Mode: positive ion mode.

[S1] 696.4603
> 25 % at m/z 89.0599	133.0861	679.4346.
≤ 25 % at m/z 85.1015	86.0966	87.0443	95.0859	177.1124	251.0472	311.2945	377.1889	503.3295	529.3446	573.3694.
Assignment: Precursor loses NH3 to 679.4346. Fragments with one fitting formula: 133.0861 C6H13O3+, 89.0599 C4H9O2+, 86.0966 C5H12N+. Possible markers: 133.0861 (polyethylene glycol unit), 89.0599 (polyethylene glycol unit). Retention 12.1 min.

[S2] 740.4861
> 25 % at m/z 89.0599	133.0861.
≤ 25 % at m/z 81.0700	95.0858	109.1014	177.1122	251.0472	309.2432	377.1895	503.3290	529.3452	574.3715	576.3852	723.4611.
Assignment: Precursor loses NH3 to 723.4611. Fragments with one fitting formula: 133.0861 C6H13O3+, 109.1014 C8H13+, 95.0858 C7H11+, 89.0599 C4H9O2+, 81.0700 C6H9+. Possible markers: 133.0861 (polyethylene glycol unit), 89.0599 (polyethylene glycol unit). Retention 12.1 min.

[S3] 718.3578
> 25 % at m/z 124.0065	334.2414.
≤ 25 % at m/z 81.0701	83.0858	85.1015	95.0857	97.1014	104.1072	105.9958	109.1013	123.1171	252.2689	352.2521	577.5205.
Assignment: Fragments with one fitting formula: 123.1171 C9H15+, 109.1013 C8H13+, 95.0857 C7H11+, 83.0858 C6H11+, 81.0701 C6H9+. Retention 12.2 min.

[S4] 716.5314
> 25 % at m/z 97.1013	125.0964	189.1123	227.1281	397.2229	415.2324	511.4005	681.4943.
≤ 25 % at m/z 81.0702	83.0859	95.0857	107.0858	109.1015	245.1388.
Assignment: Tentative composition C39H74NO10+. Retention 12.2 min.
Peak assignments: m/z 81.0702 C6H9+; m/z 83.0859 C6H11+; m/z 95.0857 C7H11+; m/z 97.1013 C7H13+; m/z 107.0858 C8H11+; m/z 109.1015 C8H13+; m/z 125.0964 C8H13O+; m/z 189.1123 C9H17O4+; m/z 227.1281 C12H19O4+; m/z 245.1388 C12H21O5+; m/z 415.2324 C21H35O8+; m/z 511.4005 C30H55O6+; m/z 681.4943 C39H69O9+ (loss of H2O + NH3)

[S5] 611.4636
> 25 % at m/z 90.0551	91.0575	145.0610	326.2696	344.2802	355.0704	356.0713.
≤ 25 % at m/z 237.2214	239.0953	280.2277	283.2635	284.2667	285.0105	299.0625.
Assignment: Tentatively CCCCC=CCCCCCCCC(=O)OC(CCCCCCC)CCCCCCC(=O)NCC(=O)NC(CO)C(=O)O or a related isomer (C34H62N2O7, [M+H]+). Retention 12.3 min.
Peak assignments: m/z 90.0551 C3H8NO2+; m/z 145.0610 C5H9N2O3+; m/z 237.2214 C16H29O+; m/z 239.0953 C15H13NO2+•; m/z 280.2277 C17H30NO2+; m/z 283.2635 C18H35O2+; m/z 326.2696 C19H36NO3+; m/z 344.2802 C19H38NO4+

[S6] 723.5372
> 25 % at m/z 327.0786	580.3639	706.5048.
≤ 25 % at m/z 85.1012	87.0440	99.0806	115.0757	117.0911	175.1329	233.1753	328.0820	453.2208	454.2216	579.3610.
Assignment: Fragments with one fitting formula: 117.0911 C6H13O2+, 115.0757 C6H11O2+, 87.0440 C4H7O2+, 85.1012 C6H13+. Retention 12.5 min.

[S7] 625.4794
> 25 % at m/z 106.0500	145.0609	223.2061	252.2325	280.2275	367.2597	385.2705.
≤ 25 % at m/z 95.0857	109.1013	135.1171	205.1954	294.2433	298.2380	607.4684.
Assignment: Ion C35H65N2O7+, likely [M+H]+ of C35H64N2O7; structure open. Retention 12.5 min.
Peak assignments: m/z 95.0857 C7H11+; m/z 106.0500 C3H8NO3+; m/z 109.1013 C8H13+; m/z 135.1171 C10H15+; m/z 145.0609 C5H9N2O3+; m/z 205.1954 C15H25+; m/z 223.2061 C15H27O+; m/z 252.2325 C16H30NO+; m/z 280.2275 C17H30NO2+; m/z 294.2433 C18H32NO2+; m/z 298.2380 C17H32NO3+; m/z 367.2597 C20H35N2O4+; m/z 385.2705 C20H37N2O5+; m/z 607.4684 C35H63N2O6+ (loss of H2O)
Chance of each structure for C35H64N2O7 [M+H]+: CC(C)CCCCCCCC=CCCC(=O)OC(CCCCCCCCCC(C)C)CC(=O)NCC(=O)NC(CO)C(=O)O (in silico): 6%; CCCCCC=CCCCCCCCC(=O)OC(CCCCCCC)CCCCCCC(=O)NCC(=O)NC(CO)C(=O)O: 5%; not listed: 89%

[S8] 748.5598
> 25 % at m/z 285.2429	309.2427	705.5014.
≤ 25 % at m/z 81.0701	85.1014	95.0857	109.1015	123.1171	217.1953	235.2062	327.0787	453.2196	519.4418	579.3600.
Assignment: Fragments with one fitting formula: 123.1171 C9H15+, 109.1015 C8H13+, 95.0857 C7H11+, 85.1014 C6H13+, 81.0701 C6H9+. Retention 12.7 min.

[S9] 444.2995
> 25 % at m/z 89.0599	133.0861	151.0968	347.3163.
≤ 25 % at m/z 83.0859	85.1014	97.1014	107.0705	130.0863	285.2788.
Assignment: [M+NH4]+ of C20H42O7S; probably 2-[2-(2-tetradecoxyethoxy)ethoxy]ethyl hydrogen sulfate, CCCCCCCCCCCCCCOCCOCCOCCOS(=O)(=O)O or a near isomer. Retention 12.8 min.
Peak assignments: m/z 85.1014 C6H13+; m/z 89.0599 C4H9O2+; m/z 107.0705 C4H11O3+; m/z 133.0861 C6H13O3+; m/z 151.0968 C6H15O4+; m/z 347.3163 C20H43O4+ (loss of H3NO3S)
Chance of each structure for C20H42O7S [M+NH4]+: 2-[2-(2-tetradecoxyethoxy)ethoxy]ethyl hydrogen sulfate, CCCCCCCCCCCCCCOCCOCCOCCOS(=O)(=O)O: 72%; not listed: 28%

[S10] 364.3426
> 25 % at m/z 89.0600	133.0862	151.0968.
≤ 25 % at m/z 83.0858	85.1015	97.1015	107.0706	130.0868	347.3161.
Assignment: Tentatively 2-[2-(2-tetradecoxyethoxy)ethoxy]ethanol, CCCCCCCCCCCCCCOCCOCCOCCO or a related isomer (C20H42O4, [M+NH4]+). Likely class: Organooxygen compounds. Retention 12.8 min.
Peak assignments: m/z 85.1015 C6H13+; m/z 107.0706 C4H11O3+; m/z 151.0968 C6H15O4+; m/z 347.3161 C20H43O4+ (loss of NH3)
Chance of each structure for C20H42O4 [M+NH4]+: 2-[2-(2-tetradecoxyethoxy)ethoxy]ethanol, CCCCCCCCCCCCCCOCCOCCOCCO: 36%; not listed: 64%

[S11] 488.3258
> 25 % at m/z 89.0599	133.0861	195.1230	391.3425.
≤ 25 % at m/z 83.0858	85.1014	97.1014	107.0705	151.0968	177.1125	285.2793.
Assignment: [M+NH4]+ of C22H46O8S; probably CCCCCCCCCCCCCCOCCOCCOCCOCCOS(=O)(=O)O or a near isomer. Likely class: Organic sulfuric acids and derivatives. Retention 12.8 min.
Peak assignments: m/z 85.1014 C6H13+; m/z 89.0599 C4H9O2+; m/z 107.0705 C4H11O3+; m/z 133.0861 C6H13O3+; m/z 151.0968 C6H15O4+; m/z 177.1125 C8H17O4+; m/z 195.1230 C8H19O5+; m/z 285.2793 C18H37O2+; m/z 391.3425 C22H47O5+ (loss of H3NO3S)
Chance of each structure for C22H46O8S [M+NH4]+: CCCCCCCCCCCCCCOCCOCCOCCOCCOS(=O)(=O)O: 74%; not listed: 26%

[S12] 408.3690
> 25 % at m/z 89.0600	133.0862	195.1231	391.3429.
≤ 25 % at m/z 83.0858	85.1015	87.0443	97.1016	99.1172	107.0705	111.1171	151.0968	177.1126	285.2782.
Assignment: Tentatively 2-[2-[2-(2-tetradecoxyethoxy)ethoxy]ethoxy]ethanol, CCCCCCCCCCCCCCOCCOCCOCCOCCO or a related isomer (C22H46O5, [M+NH4]+). Retention 12.8 min.
Peak assignments: m/z 85.1015 C6H13+; m/z 107.0705 C4H11O3+; m/z 151.0968 C6H15O4+; m/z 195.1231 C8H19O5+; m/z 391.3429 C22H47O5+ (loss of NH3)
Chance of each structure for C22H46O5 [M+NH4]+: 2-[2-[2-(2-tetradecoxyethoxy)ethoxy]ethoxy]ethanol, CCCCCCCCCCCCCCOCCOCCOCCOCCO: 40%; not listed: 60%

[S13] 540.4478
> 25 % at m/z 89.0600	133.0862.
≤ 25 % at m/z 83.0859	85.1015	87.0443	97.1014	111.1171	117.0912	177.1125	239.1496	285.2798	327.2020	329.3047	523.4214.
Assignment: Tentatively CCCCCCCCCCCCCCOCCOCCOCCOCCOCCOCCOCCO or a related isomer (C28H58O8, [M+NH4]+). Retention 13.0 min.
Peak assignments: m/z 83.0859 C6H11+; m/z 85.1015 C6H13+; m/z 87.0443 C4H7O2+; m/z 97.1014 C7H13+; m/z 117.0912 C6H13O2+; m/z 285.2798 C18H37O2+; m/z 327.2020 C14H31O8+; m/z 523.4214 C28H59O8+ (loss of NH3)
Chance of each structure for C28H58O8 [M+NH4]+: CCCCCCCCCCCCCCOCCOCCOCCOCCOCCOCCOCCO: 32%; not listed: 68%

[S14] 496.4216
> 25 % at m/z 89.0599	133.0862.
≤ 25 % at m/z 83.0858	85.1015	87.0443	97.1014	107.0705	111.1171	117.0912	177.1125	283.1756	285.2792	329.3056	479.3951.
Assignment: Tentatively 3,6,9,12,15,18-Hexaoxadotriacontan-1-ol, CCCCCCCCCCCCCCOCCOCCOCCOCCOCCOCCO or a related isomer (C26H54O7, [M+NH4]+). Retention 13.0 min.
Peak assignments: m/z 85.1015 C6H13+; m/z 97.1014 C7H13+; m/z 283.1756 C12H27O7+; m/z 479.3951 C26H55O7+ (loss of NH3)
Chance of each structure for C26H54O7 [M+NH4]+: 3,6,9,12,15,18-Hexaoxadotriacontan-1-ol, CCCCCCCCCCCCCCOCCOCCOCCOCCOCCOCCO: 36%; not listed: 64%

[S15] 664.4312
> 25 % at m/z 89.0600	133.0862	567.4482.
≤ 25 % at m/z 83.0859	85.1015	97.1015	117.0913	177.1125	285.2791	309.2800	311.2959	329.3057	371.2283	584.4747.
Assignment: Tentatively CCCCCCCCCCCCCCOCCOCCOCCOCCOCCOCCOCCOCCOS(=O)(=O)O or a related isomer (C30H62O12S, [M+NH4]+). Retention 13.0 min.
Peak assignments: m/z 83.0859 C6H11+; m/z 85.1015 C6H13+; m/z 89.0600 C4H9O2+; m/z 97.1015 C7H13+; m/z 117.0913 C6H13O2+; m/z 133.0862 C6H13O3+; m/z 177.1125 C8H17O4+; m/z 285.2791 C18H37O2+; m/z 309.2800 C20H37O2+; m/z 311.2959 C20H39O2+; m/z 329.3057 C20H41O3+; m/z 371.2283 C16H35O9+; m/z 567.4482 C30H63O9+ (loss of H3NO3S)
Chance of each structure for C30H62O12S [M+NH4]+: CCCCCCCCCCCCCCOCCOCCOCCOCCOCCOCCOCCOCCOS(=O)(=O)O: 69%; not listed: 31%

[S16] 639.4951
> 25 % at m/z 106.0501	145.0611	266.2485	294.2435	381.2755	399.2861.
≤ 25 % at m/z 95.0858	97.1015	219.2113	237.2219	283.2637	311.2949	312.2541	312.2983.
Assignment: Ion C36H67N2O7+, likely [M+H]+ of C36H66N2O7; structure open. Likely class: Carboxylic acids and derivatives. Retention 13.0 min.
Peak assignments: m/z 95.0858 C7H11+; m/z 97.1015 C7H13+; m/z 106.0501 C3H8NO3+; m/z 145.0611 C5H9N2O3+; m/z 219.2113 C16H27+; m/z 237.2219 C16H29O+; m/z 266.2485 C17H32NO+; m/z 283.2637 C18H35O2+; m/z 294.2435 C18H32NO2+; m/z 311.2949 C20H39O2+; m/z 312.2541 C18H34NO3+; m/z 381.2755 C21H37N2O4+; m/z 399.2861 C21H39N2O5+
Chance of each structure for C36H66N2O7 [M+H]+: CC(C)CCCCCCCC=CCCC(=O)OC(CCCCCCCCCCC(C)C)CC(=O)NCC(=O)NC(CO)C(=O)O: 30%; CCCCCC=CCCCCCCCC(=O)OC(CCCCCCCC)CCCCCCC(=O)NCC(=O)NC(CO)C(=O)O: 11%; not listed: 59%

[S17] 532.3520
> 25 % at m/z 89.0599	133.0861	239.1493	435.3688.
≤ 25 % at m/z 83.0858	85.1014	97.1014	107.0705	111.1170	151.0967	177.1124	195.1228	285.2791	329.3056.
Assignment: Tentatively CCCCCCCCCCCCCCOCCOCCOCCOCCOCCOS(=O)(=O)O or a related isomer (C24H50O9S, [M+NH4]+). Retention 13.1 min.
Peak assignments: m/z 85.1014 C6H13+; m/z 89.0599 C4H9O2+; m/z 97.1014 C7H13+; m/z 133.0861 C6H13O3+; m/z 151.0967 C6H15O4+; m/z 177.1124 C8H17O4+; m/z 239.1493 C10H23O6+; m/z 285.2791 C18H37O2+; m/z 435.3688 C24H51O6+ (loss of H3NO3S)
Chance of each structure for C24H50O9S [M+NH4]+: CCCCCCCCCCCCCCOCCOCCOCCOCCOCCOS(=O)(=O)O: 58%; not listed: 42%

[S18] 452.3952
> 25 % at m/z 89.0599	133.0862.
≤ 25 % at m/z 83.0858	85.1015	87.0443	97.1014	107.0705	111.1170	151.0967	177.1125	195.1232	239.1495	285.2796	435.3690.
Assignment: Tentatively CCCCCCCCCCCCCCOCCOCCOCCOCCOCCO or a related isomer (C24H50O6, [M+NH4]+). Likely class: Organooxygen compounds. Retention 13.1 min.
Peak assignments: m/z 85.1015 C6H13+; m/z 97.1014 C7H13+; m/z 239.1495 C10H23O6+; m/z 435.3690 C24H51O6+ (loss of NH3)
Chance of each structure for C24H50O6 [M+NH4]+: CCCCCCCCCCCCCCOCCOCCOCCOCCOCCO: 33%; not listed: 67%

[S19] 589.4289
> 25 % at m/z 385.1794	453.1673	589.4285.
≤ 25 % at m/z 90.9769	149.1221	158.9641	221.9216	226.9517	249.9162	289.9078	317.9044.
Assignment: Ion formula C30H62NaO9+; adduct and structure open. Another ion of the same compound would help confirm this. Much of the strong signal is not assigned to this ion. Retention 13.1 min.

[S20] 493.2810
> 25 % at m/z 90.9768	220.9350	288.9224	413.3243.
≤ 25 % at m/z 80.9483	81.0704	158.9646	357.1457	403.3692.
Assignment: Tentative composition C22H46NaO8S+. Another ion of the same compound would help confirm this. Much of the strong signal is not assigned to this ion. Retention 13.1 min.

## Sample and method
Source given for the study: environmental samples
Instrument: Q Exactive
Material: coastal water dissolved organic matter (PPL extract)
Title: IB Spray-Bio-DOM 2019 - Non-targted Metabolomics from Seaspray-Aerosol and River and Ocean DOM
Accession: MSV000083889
